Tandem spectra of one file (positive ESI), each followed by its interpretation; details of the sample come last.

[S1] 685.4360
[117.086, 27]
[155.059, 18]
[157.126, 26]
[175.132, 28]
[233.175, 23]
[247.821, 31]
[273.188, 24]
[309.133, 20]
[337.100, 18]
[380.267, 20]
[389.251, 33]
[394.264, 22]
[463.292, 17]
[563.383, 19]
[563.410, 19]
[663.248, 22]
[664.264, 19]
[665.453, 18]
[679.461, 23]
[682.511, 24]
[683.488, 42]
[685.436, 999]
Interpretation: Ion formula C42H63NaO4P+; adduct and structure open. This ion alone may not settle the call. RT = 382 s

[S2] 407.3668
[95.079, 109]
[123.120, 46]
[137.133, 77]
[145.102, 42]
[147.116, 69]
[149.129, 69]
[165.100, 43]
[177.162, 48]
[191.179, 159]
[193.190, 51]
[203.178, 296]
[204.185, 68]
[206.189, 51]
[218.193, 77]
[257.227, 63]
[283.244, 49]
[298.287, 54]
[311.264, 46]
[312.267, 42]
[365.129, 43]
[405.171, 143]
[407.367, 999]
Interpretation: Ion formula C30H47+; adduct and structure open. A better scan would help confirm this. RT = 385 s

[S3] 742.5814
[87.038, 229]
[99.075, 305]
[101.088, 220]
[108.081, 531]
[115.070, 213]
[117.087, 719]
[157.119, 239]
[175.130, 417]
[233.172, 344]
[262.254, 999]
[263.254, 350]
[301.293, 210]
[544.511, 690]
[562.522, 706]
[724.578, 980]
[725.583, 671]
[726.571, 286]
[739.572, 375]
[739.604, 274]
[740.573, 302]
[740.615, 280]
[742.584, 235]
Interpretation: Ion C42H80NO9+, likely [M+H]+ of C42H79NO9; structure open. RT = 387 s

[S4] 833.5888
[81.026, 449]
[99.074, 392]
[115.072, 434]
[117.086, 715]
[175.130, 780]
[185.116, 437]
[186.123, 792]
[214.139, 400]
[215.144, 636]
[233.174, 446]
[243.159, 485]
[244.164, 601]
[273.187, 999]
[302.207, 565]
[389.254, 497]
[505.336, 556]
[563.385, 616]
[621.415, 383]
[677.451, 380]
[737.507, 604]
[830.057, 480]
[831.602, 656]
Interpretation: Tentative composition C48H83NO8P+. What was isolated is the M+1 isotope of that ion. RT = 389 s

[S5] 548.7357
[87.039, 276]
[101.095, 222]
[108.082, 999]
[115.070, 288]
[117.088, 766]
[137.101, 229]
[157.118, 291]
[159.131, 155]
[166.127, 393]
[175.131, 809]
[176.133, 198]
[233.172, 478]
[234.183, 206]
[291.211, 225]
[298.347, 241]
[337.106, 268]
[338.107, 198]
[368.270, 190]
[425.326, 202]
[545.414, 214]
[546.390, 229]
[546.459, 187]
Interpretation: By mass alone: 108.082 C7H10N+. RT = 392 s

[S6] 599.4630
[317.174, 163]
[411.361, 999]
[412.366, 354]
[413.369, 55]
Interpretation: Ion C38H63O5+, likely [M+H]+ of C38H62O5; structure open. Confidence 0.72. RT = 396 s.
Assigned peaks: 317.174 C19H25O4+ | 411.361 C29H47O+
Ranked candidates for C38H62O5 [M+H]+: CCC(CCC(C)C1CCC2C3C(=O)C=C4CC(OC(=O)CCCCCCCC(=O)O)CCC4(C)C3CCC12C)C(C)C (in silico) (15%) | none of these (85%)

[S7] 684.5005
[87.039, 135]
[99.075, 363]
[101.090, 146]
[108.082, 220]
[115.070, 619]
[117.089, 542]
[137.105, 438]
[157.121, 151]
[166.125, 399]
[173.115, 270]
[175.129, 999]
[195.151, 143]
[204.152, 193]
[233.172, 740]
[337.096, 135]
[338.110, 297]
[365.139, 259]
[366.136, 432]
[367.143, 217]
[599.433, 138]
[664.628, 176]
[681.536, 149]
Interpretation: By mass alone: 108.082 C7H10N+. RT = 398 s

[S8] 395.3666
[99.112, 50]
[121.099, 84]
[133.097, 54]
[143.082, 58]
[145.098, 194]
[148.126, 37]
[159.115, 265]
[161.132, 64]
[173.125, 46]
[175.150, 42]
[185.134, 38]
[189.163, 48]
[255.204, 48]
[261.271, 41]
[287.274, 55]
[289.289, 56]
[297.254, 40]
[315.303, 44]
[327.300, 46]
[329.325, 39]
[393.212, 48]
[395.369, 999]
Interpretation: Tentative composition C29H47+. RT = 401 s

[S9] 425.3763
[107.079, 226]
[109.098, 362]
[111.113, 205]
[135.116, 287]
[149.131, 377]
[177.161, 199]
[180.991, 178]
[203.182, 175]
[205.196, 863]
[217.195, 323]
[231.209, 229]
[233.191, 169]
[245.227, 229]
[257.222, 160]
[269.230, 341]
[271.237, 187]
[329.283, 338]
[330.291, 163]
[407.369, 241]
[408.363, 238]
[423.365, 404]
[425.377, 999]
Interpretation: Ion formula C30H49O+; adduct and structure open. RT = 402 s

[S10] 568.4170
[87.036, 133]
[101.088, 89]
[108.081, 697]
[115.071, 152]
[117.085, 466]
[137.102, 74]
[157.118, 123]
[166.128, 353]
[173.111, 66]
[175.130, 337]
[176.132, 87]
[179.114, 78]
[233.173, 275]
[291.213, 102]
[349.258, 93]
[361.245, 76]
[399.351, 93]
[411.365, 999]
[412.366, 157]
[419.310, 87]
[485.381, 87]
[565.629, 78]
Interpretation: By mass alone: 108.081 C7H10N+. RT = 403 s

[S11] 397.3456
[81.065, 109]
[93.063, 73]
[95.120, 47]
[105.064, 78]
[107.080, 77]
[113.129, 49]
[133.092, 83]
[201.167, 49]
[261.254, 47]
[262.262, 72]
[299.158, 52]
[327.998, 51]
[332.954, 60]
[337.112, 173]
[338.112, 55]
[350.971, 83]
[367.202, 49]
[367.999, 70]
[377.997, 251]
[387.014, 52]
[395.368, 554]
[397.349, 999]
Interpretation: Tentative composition C28H45O+. A better scan would help confirm this. RT = 406 s

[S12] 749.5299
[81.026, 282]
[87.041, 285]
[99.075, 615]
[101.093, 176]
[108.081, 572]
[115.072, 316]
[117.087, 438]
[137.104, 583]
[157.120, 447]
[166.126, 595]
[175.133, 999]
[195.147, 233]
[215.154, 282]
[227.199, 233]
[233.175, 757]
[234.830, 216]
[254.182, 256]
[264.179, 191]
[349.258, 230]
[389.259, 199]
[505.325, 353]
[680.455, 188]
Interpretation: Tentative composition C42H78KO8+. This ion alone may not settle the call. Some main peaks are unassigned, so the spectrum may be mixed. RT = 408 s

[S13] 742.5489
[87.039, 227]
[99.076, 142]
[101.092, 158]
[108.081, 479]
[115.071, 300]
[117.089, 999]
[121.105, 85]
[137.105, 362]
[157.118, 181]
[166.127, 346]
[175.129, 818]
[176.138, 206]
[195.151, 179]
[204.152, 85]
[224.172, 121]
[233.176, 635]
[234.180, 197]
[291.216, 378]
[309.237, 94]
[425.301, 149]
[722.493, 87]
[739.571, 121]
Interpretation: By mass alone: 108.081 C7H10N+. RT = 411 s

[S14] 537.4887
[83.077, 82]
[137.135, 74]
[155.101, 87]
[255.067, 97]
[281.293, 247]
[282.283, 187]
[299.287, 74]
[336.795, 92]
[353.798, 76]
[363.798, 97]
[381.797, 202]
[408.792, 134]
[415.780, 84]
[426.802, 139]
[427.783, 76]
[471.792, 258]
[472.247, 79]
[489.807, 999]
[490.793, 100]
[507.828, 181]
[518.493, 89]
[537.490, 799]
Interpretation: Tentative composition C34H65O4+. This ion alone may not settle the call. Some main peaks are unassigned, so the spectrum may be mixed. RT = 413 s

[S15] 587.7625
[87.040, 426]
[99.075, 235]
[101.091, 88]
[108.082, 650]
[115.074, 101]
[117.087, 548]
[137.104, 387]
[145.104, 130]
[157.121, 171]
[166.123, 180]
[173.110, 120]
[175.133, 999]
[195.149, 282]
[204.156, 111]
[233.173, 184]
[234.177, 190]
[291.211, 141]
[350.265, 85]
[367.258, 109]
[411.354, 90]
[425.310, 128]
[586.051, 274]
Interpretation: By mass alone: 166.123 C10H16NO+, 108.082 C7H10N+. RT = 414 s

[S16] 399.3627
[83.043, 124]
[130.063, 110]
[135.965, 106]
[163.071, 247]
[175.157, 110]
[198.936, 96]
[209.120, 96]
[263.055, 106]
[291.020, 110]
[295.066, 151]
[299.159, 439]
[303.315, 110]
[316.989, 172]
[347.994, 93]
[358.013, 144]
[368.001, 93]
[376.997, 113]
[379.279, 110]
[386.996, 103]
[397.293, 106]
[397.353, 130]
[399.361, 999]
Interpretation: Tentative composition C28H47O+. A better scan would help confirm this. RT = 418 s

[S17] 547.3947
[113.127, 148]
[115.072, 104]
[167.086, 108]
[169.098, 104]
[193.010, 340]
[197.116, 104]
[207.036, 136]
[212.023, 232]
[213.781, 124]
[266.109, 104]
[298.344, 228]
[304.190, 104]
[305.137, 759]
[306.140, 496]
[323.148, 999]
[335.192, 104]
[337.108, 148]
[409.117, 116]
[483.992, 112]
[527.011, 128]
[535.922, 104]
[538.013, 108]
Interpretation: Ion formula C33H55O6+; adduct and structure open. A better scan would help confirm this. Some main peaks are unassigned, so the spectrum may be mixed. RT = 432 s

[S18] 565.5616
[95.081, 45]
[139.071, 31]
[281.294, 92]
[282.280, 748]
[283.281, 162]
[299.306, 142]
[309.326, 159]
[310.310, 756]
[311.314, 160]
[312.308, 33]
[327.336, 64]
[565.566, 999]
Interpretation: Likely N-[2-(hexadecanoylamino)ethyl]octadecanamide, CCCCCCCCCCCCCCCCCC(=O)NCCNC(=O)CCCCCCCCCCCCCCC or a close isomer (C36H72N2O2, [M+H]+). Confidence 0.71. RT = 440 s.
Assigned peaks: 281.294 C18H37N2+ | 282.280 C18H36NO+ | 299.306 C18H39N2O+ | 309.326 C20H41N2+ | 310.310 C20H40NO+ | 327.336 C20H43N2O+ | 565.566 C36H73N2O2+ precursor
Ranked candidates for C36H72N2O2 [M+H]+: N-[2-(hexadecanoylamino)ethyl]octadecanamide, CCCCCCCCCCCCCCCCCC(=O)NCCNC(=O)CCCCCCCCCCCCCCC (71%) | none of these (29%)

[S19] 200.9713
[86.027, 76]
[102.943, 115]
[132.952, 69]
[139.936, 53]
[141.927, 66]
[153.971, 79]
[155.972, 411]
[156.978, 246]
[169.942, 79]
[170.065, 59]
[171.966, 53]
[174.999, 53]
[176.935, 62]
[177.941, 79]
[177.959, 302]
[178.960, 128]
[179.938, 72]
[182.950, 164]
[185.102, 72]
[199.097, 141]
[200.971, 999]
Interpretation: Likely inorganic or metal-containing ion. A better scan would help confirm this. Confidence 0.78. RT = 447 s

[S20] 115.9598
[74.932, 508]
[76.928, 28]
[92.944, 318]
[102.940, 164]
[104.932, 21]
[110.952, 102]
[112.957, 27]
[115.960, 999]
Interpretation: Likely inorganic or metal-containing ion. Confidence 0.80. RT = 449 s

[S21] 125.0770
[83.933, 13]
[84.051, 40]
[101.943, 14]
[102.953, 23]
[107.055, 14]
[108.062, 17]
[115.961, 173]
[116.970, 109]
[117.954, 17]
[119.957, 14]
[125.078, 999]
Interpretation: Likely inorganic or metal-containing ion. Confidence 0.80. RT = 449 s

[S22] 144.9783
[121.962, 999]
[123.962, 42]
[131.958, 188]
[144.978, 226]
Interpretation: Likely inorganic or metal-containing ion. A better scan would help confirm this. Confidence 0.57. RT = 451 s

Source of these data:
Sample origin: Homo sapiens
Acquired on: maXis
Run details: clinical group: healthy; material: skin
Project: DrugMetabolism
Repository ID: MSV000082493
